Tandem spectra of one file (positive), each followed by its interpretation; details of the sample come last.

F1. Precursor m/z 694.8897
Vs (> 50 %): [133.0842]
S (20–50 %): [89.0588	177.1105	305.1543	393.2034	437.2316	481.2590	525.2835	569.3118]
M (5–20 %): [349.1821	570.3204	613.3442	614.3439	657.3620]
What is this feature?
By mass alone: 89.0588 C4H9O2+. Possible markers: 89.0588 (polyethylene glycol unit). Retention time: 4.5 min.

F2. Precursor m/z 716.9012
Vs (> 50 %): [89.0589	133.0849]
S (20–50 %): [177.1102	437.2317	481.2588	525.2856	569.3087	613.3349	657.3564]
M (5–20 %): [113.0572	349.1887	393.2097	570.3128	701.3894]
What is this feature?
By mass alone: 89.0589 C4H9O2+. Possible markers: 89.0589 (polyethylene glycol unit). Retention time: 4.5 min.

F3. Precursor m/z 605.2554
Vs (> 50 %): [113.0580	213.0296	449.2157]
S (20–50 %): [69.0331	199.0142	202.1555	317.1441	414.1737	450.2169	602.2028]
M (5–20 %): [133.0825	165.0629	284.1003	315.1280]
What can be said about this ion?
Unassigned. Retention time: 4.4 min.

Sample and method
Organism or sample type: Homo sapiens
MS platform: maXis
Preparation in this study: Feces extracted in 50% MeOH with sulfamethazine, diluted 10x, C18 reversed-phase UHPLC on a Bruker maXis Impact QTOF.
Sample metadata: material: feces; extract: 50% methanol; method: C18 RP-UHPLC, Bruker maXis Impact; clinical group: HIV infection with opioid and methamphetamine addiction; treatment: with buffer
Project: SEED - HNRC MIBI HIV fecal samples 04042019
